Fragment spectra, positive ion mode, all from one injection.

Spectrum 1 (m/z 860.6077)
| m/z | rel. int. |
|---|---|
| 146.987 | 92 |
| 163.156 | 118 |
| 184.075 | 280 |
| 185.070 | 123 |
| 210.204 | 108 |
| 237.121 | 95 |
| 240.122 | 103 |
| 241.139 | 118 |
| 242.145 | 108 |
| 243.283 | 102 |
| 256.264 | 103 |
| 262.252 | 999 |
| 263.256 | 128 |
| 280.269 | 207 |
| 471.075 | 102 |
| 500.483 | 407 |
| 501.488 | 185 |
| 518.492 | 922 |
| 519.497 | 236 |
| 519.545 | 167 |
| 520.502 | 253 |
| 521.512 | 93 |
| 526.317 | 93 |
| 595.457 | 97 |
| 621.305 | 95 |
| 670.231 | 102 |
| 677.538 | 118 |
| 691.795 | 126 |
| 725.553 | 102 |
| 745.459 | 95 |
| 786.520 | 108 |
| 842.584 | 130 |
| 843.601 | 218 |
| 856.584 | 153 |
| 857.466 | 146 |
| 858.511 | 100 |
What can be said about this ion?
Probably Hex2Cer 34:2;O2, C46H85NO13, as [M+H]+. It comes off at 9.7 min.

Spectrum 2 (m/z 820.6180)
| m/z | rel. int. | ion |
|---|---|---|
| 84.899 | 71 |  |
| 84.945 | 81 |  |
| 124.999 | 71 |  |
| 135.008 | 94 |  |
| 162.190 | 88 |  |
| 176.083 | 64 |  |
| 184.074 | 999 |  |
| 185.074 | 305 |  |
| 186.078 | 105 |  |
| 231.096 | 95 |  |
| 235.950 | 105 |  |
| 247.002 | 85 |  |
| 252.275 | 64 |  |
| 263.189 | 80 |  |
| 270.976 | 148 |  |
| 308.861 | 68 |  |
| 324.278 | 80 |  |
| 342.132 | 66 |  |
| 359.157 | 76 |  |
| 425.277 | 98 |  |
| 464.248 | 66 |  |
| 482.975 | 70 |  |
| 508.269 | 68 |  |
| 526.331 | 74 | C28H49NO6P+ |
| 569.831 | 73 |  |
| 572.852 | 103 |  |
| 613.549 | 80 |  |
| 617.071 | 90 |  |
| 632.659 | 70 |  |
| 699.786 | 84 |  |
| 757.513 | 91 |  |
| 759.529 | 208 |  |
| 760.547 | 71 |  |
| 766.560 | 71 |  |
| 818.595 | 95 |  |
| 820.613 | 118 | precursor |
Annotation?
Probably PC O-40:6, C48H86NO7P, as [M+H]+. It comes off at 7.9 min.

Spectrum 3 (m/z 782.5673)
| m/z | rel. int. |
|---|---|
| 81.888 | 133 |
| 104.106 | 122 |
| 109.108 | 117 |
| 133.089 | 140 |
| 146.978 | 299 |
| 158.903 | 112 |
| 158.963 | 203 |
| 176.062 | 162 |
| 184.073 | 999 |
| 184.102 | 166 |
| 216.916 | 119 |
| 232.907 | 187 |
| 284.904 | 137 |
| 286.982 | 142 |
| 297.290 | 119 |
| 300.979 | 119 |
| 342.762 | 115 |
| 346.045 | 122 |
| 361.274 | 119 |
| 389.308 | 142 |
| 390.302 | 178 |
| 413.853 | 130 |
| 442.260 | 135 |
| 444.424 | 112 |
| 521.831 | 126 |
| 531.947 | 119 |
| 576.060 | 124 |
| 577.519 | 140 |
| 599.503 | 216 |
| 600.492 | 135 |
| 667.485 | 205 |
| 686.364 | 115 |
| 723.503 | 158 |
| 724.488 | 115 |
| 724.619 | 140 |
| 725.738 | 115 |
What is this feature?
Probably PC 36:4, C44H80NO8P, as [M+H]+. It comes off at 10.7 min.

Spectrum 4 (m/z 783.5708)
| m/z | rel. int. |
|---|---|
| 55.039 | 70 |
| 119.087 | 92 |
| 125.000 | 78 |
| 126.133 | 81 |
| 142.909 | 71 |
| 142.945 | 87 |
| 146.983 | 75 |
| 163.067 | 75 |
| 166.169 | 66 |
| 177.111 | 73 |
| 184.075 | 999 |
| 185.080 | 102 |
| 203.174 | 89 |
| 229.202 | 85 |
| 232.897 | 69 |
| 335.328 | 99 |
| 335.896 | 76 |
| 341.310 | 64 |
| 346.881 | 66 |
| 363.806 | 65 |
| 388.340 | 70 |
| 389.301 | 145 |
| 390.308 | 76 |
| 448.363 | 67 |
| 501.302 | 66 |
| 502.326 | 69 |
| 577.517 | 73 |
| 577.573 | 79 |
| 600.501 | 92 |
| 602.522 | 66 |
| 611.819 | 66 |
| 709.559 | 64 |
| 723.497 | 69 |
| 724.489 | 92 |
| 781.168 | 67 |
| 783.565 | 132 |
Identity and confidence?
Tentatively the lipid PC 36:4 (C44H80NO8P, [M+H]+). The selected precursor is its M+1 isotope peak. It comes off at 10.6 min.

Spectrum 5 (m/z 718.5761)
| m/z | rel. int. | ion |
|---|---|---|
| 85.976 | 80 |  |
| 124.997 | 63 |  |
| 133.084 | 66 |  |
| 157.052 | 91 |  |
| 158.963 | 58 |  |
| 163.001 | 70 |  |
| 184.074 | 999 |  |
| 186.073 | 79 |  |
| 191.179 | 84 | C14H23+ |
| 198.862 | 54 |  |
| 211.764 | 74 |  |
| 230.079 | 82 | C6H17NO6P+ |
| 246.871 | 54 |  |
| 255.230 | 89 |  |
| 271.120 | 76 |  |
| 294.878 | 55 |  |
| 296.878 | 62 |  |
| 305.941 | 74 |  |
| 338.107 | 71 |  |
| 339.289 | 179 | C21H39O3+ |
| 341.291 | 55 |  |
| 354.767 | 75 |  |
| 362.280 | 54 |  |
| 365.138 | 64 |  |
| 365.218 | 72 |  |
| 367.189 | 68 | C16H32O7P+ |
| 377.287 | 67 |  |
| 511.295 | 70 |  |
| 540.395 | 106 |  |
| 575.524 | 60 |  |
| 577.057 | 62 |  |
| 581.325 | 63 |  |
| 589.352 | 62 |  |
| 599.374 | 66 |  |
| 600.143 | 79 |  |
| 701.302 | 78 |  |
Which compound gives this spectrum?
Tentatively the lipid PC O-32:1 (C40H80NO7P, [M+H]+). It comes off at 8.0 min.

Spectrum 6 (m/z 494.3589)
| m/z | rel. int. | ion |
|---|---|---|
| 84.079 | 53 |  |
| 89.061 | 50 |  |
| 90.064 | 58 |  |
| 98.985 | 78 | H4O4P+ |
| 111.114 | 49 |  |
| 115.067 | 49 |  |
| 119.087 | 46 |  |
| 124.014 | 83 |  |
| 142.022 | 55 |  |
| 146.919 | 61 |  |
| 151.015 | 51 | C4H8O4P+ |
| 154.907 | 54 |  |
| 155.008 | 59 |  |
| 159.940 | 56 |  |
| 170.221 | 65 |  |
| 221.133 | 57 | C17H17+ |
| 227.103 | 53 |  |
| 236.155 | 60 |  |
| 261.245 | 57 |  |
| 262.760 | 53 |  |
| 271.319 | 51 |  |
| 296.330 | 53 | C20H42N+ |
| 322.346 | 999 | C22H44N+ |
| 322.385 | 63 |  |
| 323.348 | 194 |  |
| 340.355 | 341 |  |
| 341.173 | 50 |  |
| 341.365 | 80 |  |
| 343.350 | 50 |  |
| 367.661 | 44 |  |
| 393.717 | 51 |  |
| 420.325 | 59 | C22H47NO4P+ (C3H6O2 lost) |
| 476.166 | 54 |  |
| 476.375 | 94 |  |
| 480.218 | 47 |  |
| 494.361 | 46 | precursor |
What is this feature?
Probably LPE O-20:1, C25H52NO6P, as [M+H]+. It comes off at 8.3 min.

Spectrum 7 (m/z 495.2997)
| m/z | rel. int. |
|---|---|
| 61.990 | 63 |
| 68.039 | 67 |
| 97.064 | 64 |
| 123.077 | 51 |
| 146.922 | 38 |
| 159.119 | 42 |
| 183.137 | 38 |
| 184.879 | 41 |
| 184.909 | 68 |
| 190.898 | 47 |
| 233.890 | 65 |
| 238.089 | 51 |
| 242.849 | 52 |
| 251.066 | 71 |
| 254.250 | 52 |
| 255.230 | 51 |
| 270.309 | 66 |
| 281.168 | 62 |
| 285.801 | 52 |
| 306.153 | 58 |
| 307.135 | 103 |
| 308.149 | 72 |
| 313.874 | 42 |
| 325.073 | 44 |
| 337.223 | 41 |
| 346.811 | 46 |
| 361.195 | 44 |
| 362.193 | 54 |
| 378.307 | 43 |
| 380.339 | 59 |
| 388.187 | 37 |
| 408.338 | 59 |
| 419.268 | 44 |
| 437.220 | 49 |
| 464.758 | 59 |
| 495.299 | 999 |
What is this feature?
The ion is C29H45NaO3P+. Another ion of the same compound would help confirm this. It comes off at 9.7 min.

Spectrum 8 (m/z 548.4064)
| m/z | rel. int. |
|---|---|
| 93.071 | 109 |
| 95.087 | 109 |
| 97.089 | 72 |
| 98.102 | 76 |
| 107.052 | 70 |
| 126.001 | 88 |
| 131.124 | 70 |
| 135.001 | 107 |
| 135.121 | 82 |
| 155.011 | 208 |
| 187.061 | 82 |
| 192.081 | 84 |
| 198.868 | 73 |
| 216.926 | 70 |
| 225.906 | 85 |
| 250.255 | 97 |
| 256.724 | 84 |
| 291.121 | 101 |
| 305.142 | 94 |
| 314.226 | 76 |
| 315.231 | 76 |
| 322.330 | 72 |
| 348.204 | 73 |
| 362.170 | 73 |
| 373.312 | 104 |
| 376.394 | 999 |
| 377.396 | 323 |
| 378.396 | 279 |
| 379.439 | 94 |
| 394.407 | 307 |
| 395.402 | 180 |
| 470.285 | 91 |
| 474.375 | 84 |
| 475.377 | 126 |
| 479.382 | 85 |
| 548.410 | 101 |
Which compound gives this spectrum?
Tentatively the lipid LPE 24:0 (C29H60NO7P, [M+H-H2O]+). It comes off at 9.2 min.

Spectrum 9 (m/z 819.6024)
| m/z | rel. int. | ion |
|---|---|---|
| 86.096 | 39 |  |
| 121.098 | 78 | C4H13N2O2+ |
| 124.997 | 40 |  |
| 125.016 | 37 |  |
| 129.053 | 35 |  |
| 146.980 | 65 |  |
| 149.173 | 40 |  |
| 154.096 | 49 |  |
| 157.154 | 43 |  |
| 184.026 | 34 |  |
| 184.073 | 999 |  |
| 185.073 | 77 |  |
| 186.928 | 33 |  |
| 216.917 | 31 |  |
| 293.279 | 32 |  |
| 296.169 | 33 |  |
| 308.292 | 37 |  |
| 311.999 | 34 |  |
| 326.069 | 33 |  |
| 351.239 | 46 |  |
| 351.915 | 31 |  |
| 363.286 | 31 |  |
| 518.465 | 47 |  |
| 613.553 | 85 |  |
| 614.554 | 31 |  |
| 633.500 | 32 |  |
| 637.532 | 37 |  |
| 641.881 | 32 |  |
| 754.893 | 33 |  |
| 758.510 | 72 |  |
| 759.527 | 111 |  |
| 760.521 | 63 |  |
| 801.541 | 38 |  |
| 816.570 | 47 |  |
| 817.585 | 43 |  |
| 819.600 | 41 | precursor |
Best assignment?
Tentative composition C47H84N2O7P+. It comes off at 8.8 min.

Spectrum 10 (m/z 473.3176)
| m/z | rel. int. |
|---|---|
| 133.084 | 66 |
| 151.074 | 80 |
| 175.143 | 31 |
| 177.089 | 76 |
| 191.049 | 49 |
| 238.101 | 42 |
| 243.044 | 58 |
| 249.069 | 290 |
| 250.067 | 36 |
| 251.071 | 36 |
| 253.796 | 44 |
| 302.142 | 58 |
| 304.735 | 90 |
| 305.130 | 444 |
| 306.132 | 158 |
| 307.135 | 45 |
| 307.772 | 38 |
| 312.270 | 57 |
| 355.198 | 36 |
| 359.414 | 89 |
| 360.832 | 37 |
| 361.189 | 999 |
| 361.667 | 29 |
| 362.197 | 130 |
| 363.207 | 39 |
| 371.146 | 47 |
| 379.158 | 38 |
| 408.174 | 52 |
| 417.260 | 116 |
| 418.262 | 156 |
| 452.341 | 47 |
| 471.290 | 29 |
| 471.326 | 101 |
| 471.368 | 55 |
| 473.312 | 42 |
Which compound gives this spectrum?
Ion C29H46O3P+, likely [M+H]+ of C29H45O3P; structure open. Much of the strong signal is not assigned to this ion. It comes off at 9.7 min.

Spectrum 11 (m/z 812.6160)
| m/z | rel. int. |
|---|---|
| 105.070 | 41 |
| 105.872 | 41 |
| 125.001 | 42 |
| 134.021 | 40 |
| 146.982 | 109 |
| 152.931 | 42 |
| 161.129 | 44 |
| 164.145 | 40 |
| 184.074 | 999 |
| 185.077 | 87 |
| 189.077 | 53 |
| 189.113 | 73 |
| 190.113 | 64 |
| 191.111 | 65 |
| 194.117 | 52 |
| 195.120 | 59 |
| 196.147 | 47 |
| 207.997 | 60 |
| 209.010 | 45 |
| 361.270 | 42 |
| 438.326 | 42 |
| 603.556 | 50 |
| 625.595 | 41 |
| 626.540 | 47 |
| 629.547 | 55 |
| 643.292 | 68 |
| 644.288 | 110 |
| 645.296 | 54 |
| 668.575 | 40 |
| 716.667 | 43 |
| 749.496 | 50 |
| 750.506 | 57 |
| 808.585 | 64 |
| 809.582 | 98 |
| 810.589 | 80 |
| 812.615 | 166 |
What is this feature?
Tentative composition C46H87NO8P+. It comes off at 9.7 min.

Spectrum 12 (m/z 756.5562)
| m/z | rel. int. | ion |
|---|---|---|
| 61.927 | 61 |  |
| 81.071 | 86 |  |
| 86.098 | 64 |  |
| 92.966 | 49 |  |
| 93.071 | 72 |  |
| 110.880 | 52 |  |
| 113.057 | 61 |  |
| 117.074 | 80 |  |
| 148.962 | 55 |  |
| 149.135 | 67 |  |
| 152.963 | 62 |  |
| 158.972 | 64 |  |
| 159.118 | 53 |  |
| 162.953 | 62 |  |
| 164.997 | 54 |  |
| 167.890 | 77 |  |
| 184.073 | 999 |  |
| 184.112 | 71 | C13H14N+ |
| 185.080 | 125 |  |
| 196.865 | 61 |  |
| 205.162 | 63 |  |
| 257.231 | 53 |  |
| 279.268 | 57 | C19H35O+ |
| 289.296 | 56 |  |
| 311.304 | 68 |  |
| 337.102 | 144 |  |
| 338.107 | 60 |  |
| 361.275 | 54 |  |
| 364.287 | 51 |  |
| 383.287 | 66 |  |
| 447.525 | 76 |  |
| 533.648 | 64 |  |
| 553.778 | 50 |  |
| 574.466 | 63 |  |
| 614.554 | 96 |  |
| 679.049 | 51 |  |
Best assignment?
Ion C42H79NO8P+, likely [M+H]+ of C42H78NO8P; structure open. Class: Glycerophospholipids. It comes off at 10.3 min.

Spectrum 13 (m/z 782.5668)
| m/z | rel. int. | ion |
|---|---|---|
| 86.094 | 75 |  |
| 87.050 | 64 |  |
| 95.107 | 43 |  |
| 119.085 | 40 |  |
| 121.126 | 41 |  |
| 132.088 | 41 |  |
| 146.982 | 109 | C2H5NaO4P+ |
| 149.128 | 46 |  |
| 150.139 | 41 |  |
| 165.818 | 36 |  |
| 184.074 | 999 |  |
| 184.129 | 40 |  |
| 186.130 | 39 |  |
| 226.941 | 42 |  |
| 237.225 | 49 |  |
| 337.099 | 43 |  |
| 361.268 | 52 |  |
| 362.329 | 36 |  |
| 363.275 | 38 |  |
| 389.305 | 98 | C25H41O3+ |
| 390.311 | 117 |  |
| 410.309 | 43 |  |
| 577.522 | 38 |  |
| 578.504 | 36 |  |
| 579.772 | 38 |  |
| 599.494 | 128 |  |
| 600.512 | 71 |  |
| 639.584 | 43 | C40H80O3P+ |
| 666.482 | 96 | C36H70NNaO6P+ |
| 721.532 | 86 |  |
| 723.488 | 49 |  |
| 724.500 | 37 |  |
| 725.555 | 41 |  |
| 726.556 | 53 |  |
| 780.585 | 53 |  |
| 782.566 | 83 | precursor |
Best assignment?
Tentative composition C42H82NNaO8P+. Class: Glycerophospholipids. It comes off at 10.1 min.

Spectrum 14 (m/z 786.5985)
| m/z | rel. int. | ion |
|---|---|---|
| 123.026 | 51 |  |
| 123.919 | 70 |  |
| 124.085 | 55 |  |
| 128.975 | 50 |  |
| 130.156 | 45 |  |
| 146.980 | 60 |  |
| 183.886 | 59 |  |
| 184.074 | 999 |  |
| 185.083 | 89 |  |
| 185.120 | 62 |  |
| 210.975 | 47 |  |
| 221.042 | 50 | C4H14O8P+ |
| 221.926 | 62 |  |
| 258.815 | 53 |  |
| 260.141 | 48 | C12H23NO3P+ |
| 283.276 | 62 |  |
| 302.982 | 51 |  |
| 337.107 | 52 |  |
| 352.278 | 45 |  |
| 352.800 | 49 |  |
| 385.291 | 44 |  |
| 424.876 | 65 |  |
| 445.879 | 63 |  |
| 447.366 | 47 |  |
| 452.747 | 50 |  |
| 524.371 | 50 | C26H55NO7P+ |
| 577.520 | 46 | C37H69O4+ |
| 599.490 | 135 |  |
| 603.532 | 59 |  |
| 666.474 | 51 |  |
| 716.646 | 50 |  |
| 723.495 | 47 |  |
| 725.550 | 67 | C42H78O7P+ (C2H7NO lost) |
| 726.560 | 58 |  |
| 782.569 | 88 |  |
| 786.592 | 107 | precursor |
Annotation?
Tentative composition C44H85NO8P+. Class: Glycerophospholipids. It comes off at 10.5 min.

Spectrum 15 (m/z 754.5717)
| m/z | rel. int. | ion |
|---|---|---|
| 45.968 | 69 |  |
| 75.097 | 71 |  |
| 86.096 | 125 | C5H12N+ |
| 108.981 | 71 |  |
| 118.098 | 89 |  |
| 119.087 | 70 |  |
| 134.104 | 80 |  |
| 146.981 | 131 |  |
| 164.008 | 69 |  |
| 169.214 | 73 |  |
| 175.133 | 81 | C9H19O3+ |
| 184.074 | 999 |  |
| 204.153 | 87 |  |
| 239.244 | 75 |  |
| 295.165 | 73 |  |
| 337.275 | 70 |  |
| 363.288 | 151 | C23H39O3+ |
| 417.808 | 73 |  |
| 496.354 | 91 | C28H51NO4P+ |
| 500.310 | 72 |  |
| 547.611 | 82 |  |
| 571.458 | 73 |  |
| 572.470 | 94 |  |
| 573.494 | 130 |  |
| 574.486 | 95 |  |
| 574.835 | 69 |  |
| 588.531 | 72 |  |
| 655.384 | 76 |  |
| 666.483 | 125 |  |
| 668.510 | 69 |  |
| 695.490 | 189 |  |
| 695.575 | 71 | C42H80O5P+ (CHNO2 lost) |
| 697.478 | 108 |  |
| 709.511 | 77 |  |
| 726.588 | 87 |  |
| 752.525 | 92 |  |
Annotation?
Tentative composition C43H81NO7P+. It comes off at 9.6 min.

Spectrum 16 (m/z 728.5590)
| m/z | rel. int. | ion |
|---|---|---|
| 123.119 | 62 |  |
| 127.148 | 63 | C9H19+ |
| 134.056 | 65 |  |
| 136.077 | 62 |  |
| 146.984 | 99 | C4H4O4P+ |
| 147.001 | 59 |  |
| 149.130 | 54 |  |
| 164.005 | 57 |  |
| 184.074 | 999 |  |
| 184.890 | 59 |  |
| 185.078 | 57 |  |
| 191.178 | 62 |  |
| 206.897 | 64 |  |
| 255.083 | 65 |  |
| 263.231 | 56 |  |
| 280.285 | 56 |  |
| 337.274 | 202 | C21H37O3+ |
| 339.289 | 280 | C21H39O3+ |
| 340.287 | 155 |  |
| 355.021 | 57 |  |
| 365.309 | 56 |  |
| 390.272 | 81 |  |
| 391.267 | 59 |  |
| 392.289 | 93 |  |
| 438.900 | 58 |  |
| 466.326 | 61 |  |
| 473.839 | 57 |  |
| 494.555 | 69 |  |
| 524.476 | 59 |  |
| 588.531 | 86 |  |
| 589.556 | 127 | C39H73O3+ |
| 590.560 | 54 |  |
| 667.341 | 65 |  |
| 667.413 | 63 |  |
| 667.495 | 59 |  |
| 725.533 | 57 |  |
Annotation?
Tentative composition C41H79NO7P+. It comes off at 8.8 min.

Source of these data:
Organism: Homo sapiens
MS platform: maXis
Clinical group: cystic fibrosis
Method: maXis
Material: sputum
Project: Drug Metabolism Demo Data
MassIVE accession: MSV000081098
